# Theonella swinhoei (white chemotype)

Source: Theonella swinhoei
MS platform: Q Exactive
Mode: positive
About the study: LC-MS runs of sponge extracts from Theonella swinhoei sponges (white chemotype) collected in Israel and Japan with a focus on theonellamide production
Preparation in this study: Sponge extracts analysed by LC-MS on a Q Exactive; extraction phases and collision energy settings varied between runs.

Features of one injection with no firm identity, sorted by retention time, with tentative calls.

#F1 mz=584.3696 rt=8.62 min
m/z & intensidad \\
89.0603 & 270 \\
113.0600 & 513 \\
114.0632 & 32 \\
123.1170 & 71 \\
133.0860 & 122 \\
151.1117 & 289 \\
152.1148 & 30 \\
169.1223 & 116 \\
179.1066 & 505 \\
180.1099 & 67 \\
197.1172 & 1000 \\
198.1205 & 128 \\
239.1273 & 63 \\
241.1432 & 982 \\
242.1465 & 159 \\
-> Low-mass fragments fit 123.1170 C9H15+, 113.0600 C6H9O2+, 89.0603 C4H9O2+. Often a marker: 89.0603 (polyethylene glycol unit); isomers are possible. No confident formula. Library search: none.

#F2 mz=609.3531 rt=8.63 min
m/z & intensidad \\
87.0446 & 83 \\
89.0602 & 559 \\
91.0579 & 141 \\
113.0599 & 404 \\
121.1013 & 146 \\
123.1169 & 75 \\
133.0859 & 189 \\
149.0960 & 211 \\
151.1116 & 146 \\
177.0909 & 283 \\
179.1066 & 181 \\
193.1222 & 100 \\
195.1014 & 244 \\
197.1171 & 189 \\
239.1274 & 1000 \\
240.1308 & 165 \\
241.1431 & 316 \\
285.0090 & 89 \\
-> Low-mass fragments fit 123.1169 C9H15+, 121.1013 C9H13+, 113.0599 C6H9O2+, 89.0602 C4H9O2+, 87.0446 C4H7O2+. Often a marker: 89.0602 (polyethylene glycol unit); isomers are possible. No confident formula. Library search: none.

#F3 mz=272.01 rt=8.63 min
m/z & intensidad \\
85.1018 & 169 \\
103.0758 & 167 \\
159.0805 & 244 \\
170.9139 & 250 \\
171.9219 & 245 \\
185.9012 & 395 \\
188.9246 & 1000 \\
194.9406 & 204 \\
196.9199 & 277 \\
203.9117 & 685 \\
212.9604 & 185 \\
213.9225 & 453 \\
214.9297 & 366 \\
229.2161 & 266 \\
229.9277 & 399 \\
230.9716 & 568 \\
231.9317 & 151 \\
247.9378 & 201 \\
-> No confident formula. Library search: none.

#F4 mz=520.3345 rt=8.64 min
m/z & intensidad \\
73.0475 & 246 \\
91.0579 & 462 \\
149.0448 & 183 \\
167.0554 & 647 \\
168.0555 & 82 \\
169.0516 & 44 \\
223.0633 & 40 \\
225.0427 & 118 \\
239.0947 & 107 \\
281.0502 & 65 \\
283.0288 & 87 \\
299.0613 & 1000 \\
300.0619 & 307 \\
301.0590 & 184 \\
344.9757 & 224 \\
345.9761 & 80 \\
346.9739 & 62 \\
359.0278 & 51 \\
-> Likely siloxane background ion.

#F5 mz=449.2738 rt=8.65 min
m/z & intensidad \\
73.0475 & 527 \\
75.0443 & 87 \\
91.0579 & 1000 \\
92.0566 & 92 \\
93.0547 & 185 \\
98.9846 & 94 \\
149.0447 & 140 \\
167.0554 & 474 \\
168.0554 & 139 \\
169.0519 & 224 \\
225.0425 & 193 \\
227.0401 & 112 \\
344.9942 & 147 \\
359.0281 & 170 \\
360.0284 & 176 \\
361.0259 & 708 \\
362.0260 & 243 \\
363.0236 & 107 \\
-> Low-mass fragments fit 169.0519 C9H5N4+, 93.0547 C3H9O3+, 75.0443 C3H7O2+. No confident formula. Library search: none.

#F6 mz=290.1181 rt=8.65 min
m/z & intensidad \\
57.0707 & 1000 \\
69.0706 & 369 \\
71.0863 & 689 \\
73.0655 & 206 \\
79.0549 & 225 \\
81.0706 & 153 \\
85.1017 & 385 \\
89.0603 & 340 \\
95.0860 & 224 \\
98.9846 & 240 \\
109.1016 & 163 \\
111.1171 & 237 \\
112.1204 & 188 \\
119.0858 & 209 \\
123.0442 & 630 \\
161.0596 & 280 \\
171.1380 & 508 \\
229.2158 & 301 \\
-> Low-mass fragments fit 123.0442 C7H7O2+, 119.0858 C9H11+, 111.1171 C8H15+, 109.1016 C8H13+, 95.0860 C7H11+, 89.0603 C4H9O2+, 85.1017 C6H13+, 81.0706 C6H9+, 79.0549 C6H7+, 73.0655 C4H9O+, 71.0863 C5H11+, 69.0706 C5H9+, 57.0707 C4H9+. Often a marker: 89.0603 (polyethylene glycol unit); isomers are possible. No confident formula. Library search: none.

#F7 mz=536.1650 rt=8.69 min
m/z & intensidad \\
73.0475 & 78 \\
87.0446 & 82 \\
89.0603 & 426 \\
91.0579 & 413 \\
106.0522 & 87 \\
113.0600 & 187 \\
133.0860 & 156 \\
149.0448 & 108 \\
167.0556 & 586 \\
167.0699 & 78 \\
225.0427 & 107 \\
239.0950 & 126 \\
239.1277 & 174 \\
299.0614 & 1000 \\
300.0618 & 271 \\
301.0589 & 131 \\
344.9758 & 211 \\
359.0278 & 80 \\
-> Low-mass fragments fit 113.0600 C6H9O2+, 89.0603 C4H9O2+, 87.0446 C4H7O2+. Often a marker: 89.0603 (polyethylene glycol unit); isomers are possible. No confident formula. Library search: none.

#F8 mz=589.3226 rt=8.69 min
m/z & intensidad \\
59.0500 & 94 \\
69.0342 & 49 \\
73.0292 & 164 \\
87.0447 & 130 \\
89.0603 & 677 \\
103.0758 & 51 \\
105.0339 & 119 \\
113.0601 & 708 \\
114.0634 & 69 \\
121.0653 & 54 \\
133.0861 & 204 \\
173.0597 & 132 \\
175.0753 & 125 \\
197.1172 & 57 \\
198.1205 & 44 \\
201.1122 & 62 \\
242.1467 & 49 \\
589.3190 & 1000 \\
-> Low-mass fragments fit 121.0653 C8H9O+, 113.0601 C6H9O2+, 103.0758 C5H11O2+, 89.0603 C4H9O2+, 87.0447 C4H7O2+, 73.0292 C3H5O2+, 69.0342 C4H5O+, 59.0500 C3H7O+. Often a marker: 89.0603 (polyethylene glycol unit); isomers are possible. No confident formula. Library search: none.

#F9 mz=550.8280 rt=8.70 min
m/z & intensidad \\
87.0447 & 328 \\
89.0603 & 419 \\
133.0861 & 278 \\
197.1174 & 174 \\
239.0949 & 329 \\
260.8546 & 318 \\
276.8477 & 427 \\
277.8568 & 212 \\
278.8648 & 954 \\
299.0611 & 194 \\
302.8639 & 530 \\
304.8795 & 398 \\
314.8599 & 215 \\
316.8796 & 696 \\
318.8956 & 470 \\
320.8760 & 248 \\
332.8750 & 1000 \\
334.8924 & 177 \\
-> Likely inorganic or metal-containing ion.

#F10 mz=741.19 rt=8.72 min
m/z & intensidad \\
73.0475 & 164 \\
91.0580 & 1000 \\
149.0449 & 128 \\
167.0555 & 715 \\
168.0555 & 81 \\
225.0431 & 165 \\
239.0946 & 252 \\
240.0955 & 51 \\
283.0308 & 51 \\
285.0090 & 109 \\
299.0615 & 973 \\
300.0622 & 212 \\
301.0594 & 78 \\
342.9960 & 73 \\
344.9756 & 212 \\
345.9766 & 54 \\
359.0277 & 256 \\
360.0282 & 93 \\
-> Likely siloxane background ion.

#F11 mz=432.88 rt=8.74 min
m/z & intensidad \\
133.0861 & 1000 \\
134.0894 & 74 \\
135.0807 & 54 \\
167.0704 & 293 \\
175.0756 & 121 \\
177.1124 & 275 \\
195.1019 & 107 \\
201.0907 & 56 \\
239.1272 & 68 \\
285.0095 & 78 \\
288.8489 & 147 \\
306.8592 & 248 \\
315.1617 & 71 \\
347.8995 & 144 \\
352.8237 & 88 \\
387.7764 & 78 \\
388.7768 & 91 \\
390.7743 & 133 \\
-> Low-mass fragments fit 135.0807 C9H11O+, 133.0861 C6H13O3+. Often a marker: 133.0861 (polyethylene glycol unit); isomers are possible. No confident formula. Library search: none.

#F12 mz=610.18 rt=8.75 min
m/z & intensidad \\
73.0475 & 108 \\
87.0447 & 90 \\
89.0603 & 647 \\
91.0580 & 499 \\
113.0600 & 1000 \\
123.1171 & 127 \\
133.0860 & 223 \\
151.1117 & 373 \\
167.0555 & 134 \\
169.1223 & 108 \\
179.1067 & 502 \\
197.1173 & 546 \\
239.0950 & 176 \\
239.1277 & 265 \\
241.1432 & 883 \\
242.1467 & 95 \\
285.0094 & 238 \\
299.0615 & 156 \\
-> Low-mass fragments fit 123.1171 C9H15+, 113.0600 C6H9O2+, 89.0603 C4H9O2+, 87.0447 C4H7O2+. Often a marker: 89.0603 (polyethylene glycol unit); isomers are possible. No confident formula. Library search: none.

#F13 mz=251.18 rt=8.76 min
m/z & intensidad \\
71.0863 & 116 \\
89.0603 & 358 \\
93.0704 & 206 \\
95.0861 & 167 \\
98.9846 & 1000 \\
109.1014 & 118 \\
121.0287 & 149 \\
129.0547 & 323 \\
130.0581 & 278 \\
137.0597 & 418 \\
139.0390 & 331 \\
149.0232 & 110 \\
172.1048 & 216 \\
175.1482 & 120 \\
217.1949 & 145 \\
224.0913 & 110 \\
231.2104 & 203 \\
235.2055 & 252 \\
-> Low-mass fragments fit 95.0861 C7H11+, 93.0704 C7H9+, 89.0603 C4H9O2+, 71.0863 C5H11+. Often a marker: 89.0603 (polyethylene glycol unit); isomers are possible. No confident formula. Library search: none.

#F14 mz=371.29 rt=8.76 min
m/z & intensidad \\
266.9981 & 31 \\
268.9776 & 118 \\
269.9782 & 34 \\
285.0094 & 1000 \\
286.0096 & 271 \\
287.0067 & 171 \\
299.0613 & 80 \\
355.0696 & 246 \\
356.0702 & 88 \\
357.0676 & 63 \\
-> Likely siloxane background ion.

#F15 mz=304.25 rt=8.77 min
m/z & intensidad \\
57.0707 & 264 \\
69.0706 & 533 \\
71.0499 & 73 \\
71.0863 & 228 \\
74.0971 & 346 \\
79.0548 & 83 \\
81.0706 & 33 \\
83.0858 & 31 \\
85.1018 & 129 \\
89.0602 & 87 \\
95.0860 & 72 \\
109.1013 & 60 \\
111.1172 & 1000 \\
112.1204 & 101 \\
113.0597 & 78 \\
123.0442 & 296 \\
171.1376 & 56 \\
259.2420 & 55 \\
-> Low-mass fragments fit 111.1172 C8H15+, 95.0860 C7H11+, 89.0602 C4H9O2+, 85.1018 C6H13+, 79.0548 C6H7+, 74.0971 C4H12N+, 71.0863 C5H11+, 71.0499 C4H7O+, 69.0706 C5H9+. No confident formula. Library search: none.

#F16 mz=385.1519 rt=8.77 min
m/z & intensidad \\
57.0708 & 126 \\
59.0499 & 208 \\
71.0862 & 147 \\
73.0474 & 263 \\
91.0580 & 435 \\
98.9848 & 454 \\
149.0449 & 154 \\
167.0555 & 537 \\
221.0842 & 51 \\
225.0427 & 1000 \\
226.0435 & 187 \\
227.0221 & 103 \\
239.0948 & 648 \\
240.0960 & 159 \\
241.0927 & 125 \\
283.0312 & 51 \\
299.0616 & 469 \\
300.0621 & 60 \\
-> Likely siloxane background ion.

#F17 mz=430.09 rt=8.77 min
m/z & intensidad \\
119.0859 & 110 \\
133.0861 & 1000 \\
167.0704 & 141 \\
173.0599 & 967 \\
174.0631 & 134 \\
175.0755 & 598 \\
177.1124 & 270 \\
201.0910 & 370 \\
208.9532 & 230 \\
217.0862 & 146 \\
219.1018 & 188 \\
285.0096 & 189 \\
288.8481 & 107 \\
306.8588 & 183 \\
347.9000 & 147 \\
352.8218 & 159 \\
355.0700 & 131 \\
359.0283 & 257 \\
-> Low-mass fragments fit 133.0861 C6H13O3+, 119.0859 C9H11+. Often a marker: 133.0861 (polyethylene glycol unit); isomers are possible. No confident formula. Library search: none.

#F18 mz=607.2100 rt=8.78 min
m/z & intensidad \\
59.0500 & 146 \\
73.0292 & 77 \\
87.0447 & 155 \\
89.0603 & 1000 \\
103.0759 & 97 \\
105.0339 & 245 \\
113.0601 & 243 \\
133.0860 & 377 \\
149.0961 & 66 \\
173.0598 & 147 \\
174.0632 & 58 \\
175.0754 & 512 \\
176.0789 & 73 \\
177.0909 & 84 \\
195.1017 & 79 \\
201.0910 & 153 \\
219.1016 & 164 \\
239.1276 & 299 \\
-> Low-mass fragments fit 113.0601 C6H9O2+, 103.0759 C5H11O2+, 89.0603 C4H9O2+, 87.0447 C4H7O2+, 73.0292 C3H5O2+, 59.0500 C3H7O+. Often a marker: 89.0603 (polyethylene glycol unit); isomers are possible. No confident formula. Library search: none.

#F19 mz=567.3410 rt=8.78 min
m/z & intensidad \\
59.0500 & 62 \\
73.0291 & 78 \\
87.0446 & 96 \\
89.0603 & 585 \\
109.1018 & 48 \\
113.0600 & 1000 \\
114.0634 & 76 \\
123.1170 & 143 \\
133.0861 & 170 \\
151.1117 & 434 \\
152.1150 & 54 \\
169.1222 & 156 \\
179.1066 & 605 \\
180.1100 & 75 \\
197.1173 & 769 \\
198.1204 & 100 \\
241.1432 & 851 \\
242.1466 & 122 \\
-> Low-mass fragments fit 123.1170 C9H15+, 113.0600 C6H9O2+, 89.0603 C4H9O2+, 87.0446 C4H7O2+, 73.0291 C3H5O2+, 59.0500 C3H7O+. Often a marker: 89.0603 (polyethylene glycol unit); isomers are possible. No confident formula. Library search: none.

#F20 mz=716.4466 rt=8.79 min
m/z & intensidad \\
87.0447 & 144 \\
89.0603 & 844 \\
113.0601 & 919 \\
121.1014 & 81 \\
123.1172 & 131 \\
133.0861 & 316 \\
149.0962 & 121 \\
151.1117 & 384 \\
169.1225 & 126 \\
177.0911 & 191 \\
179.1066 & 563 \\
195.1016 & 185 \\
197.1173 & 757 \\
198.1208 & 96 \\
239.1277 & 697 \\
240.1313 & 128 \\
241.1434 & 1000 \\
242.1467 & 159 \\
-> Low-mass fragments fit 133.0861 C6H13O3+, 123.1172 C9H15+, 121.1014 C9H13+, 113.0601 C6H9O2+, 89.0603 C4H9O2+, 87.0447 C4H7O2+. Often a marker: 133.0861 (polyethylene glycol unit), 89.0603 (polyethylene glycol unit); isomers are possible. No confident formula. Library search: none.

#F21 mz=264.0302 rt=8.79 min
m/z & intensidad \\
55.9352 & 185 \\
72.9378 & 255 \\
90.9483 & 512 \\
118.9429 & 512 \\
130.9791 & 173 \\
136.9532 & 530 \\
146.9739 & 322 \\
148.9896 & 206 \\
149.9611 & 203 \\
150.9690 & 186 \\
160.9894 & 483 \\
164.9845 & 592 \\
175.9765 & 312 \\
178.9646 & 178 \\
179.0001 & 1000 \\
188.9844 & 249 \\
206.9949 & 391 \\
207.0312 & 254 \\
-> Likely inorganic or metal-containing ion.

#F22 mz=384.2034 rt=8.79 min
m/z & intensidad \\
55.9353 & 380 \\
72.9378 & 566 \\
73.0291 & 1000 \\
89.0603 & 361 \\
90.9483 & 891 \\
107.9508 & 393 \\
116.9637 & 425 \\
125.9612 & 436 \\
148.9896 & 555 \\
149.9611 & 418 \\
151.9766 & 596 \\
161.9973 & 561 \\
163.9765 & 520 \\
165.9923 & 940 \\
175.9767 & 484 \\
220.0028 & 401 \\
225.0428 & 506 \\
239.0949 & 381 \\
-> Low-mass fragments fit 89.0603 C4H9O2+, 73.0291 C3H5O2+. Often a marker: 89.0603 (polyethylene glycol unit); isomers are possible. No confident formula. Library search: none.

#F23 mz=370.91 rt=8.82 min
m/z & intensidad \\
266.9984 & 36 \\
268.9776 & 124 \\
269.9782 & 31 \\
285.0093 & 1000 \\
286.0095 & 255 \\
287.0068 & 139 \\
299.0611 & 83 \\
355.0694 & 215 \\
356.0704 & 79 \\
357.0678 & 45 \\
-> Likely siloxane background ion.

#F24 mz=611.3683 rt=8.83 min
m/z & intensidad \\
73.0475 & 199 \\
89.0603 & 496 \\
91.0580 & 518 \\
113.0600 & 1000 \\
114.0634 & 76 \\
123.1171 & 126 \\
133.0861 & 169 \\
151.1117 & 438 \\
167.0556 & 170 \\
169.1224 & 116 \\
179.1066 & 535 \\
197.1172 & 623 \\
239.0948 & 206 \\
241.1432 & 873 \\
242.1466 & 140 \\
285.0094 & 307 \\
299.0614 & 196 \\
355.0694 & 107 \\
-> Low-mass fragments fit 123.1171 C9H15+, 113.0600 C6H9O2+, 89.0603 C4H9O2+. Often a marker: 89.0603 (polyethylene glycol unit); isomers are possible. No confident formula. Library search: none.

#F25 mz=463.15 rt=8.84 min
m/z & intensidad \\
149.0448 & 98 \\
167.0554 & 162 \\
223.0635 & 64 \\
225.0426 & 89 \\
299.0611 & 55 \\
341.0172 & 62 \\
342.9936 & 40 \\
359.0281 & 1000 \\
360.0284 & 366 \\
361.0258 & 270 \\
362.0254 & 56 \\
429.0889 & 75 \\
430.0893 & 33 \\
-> Likely siloxane background ion.
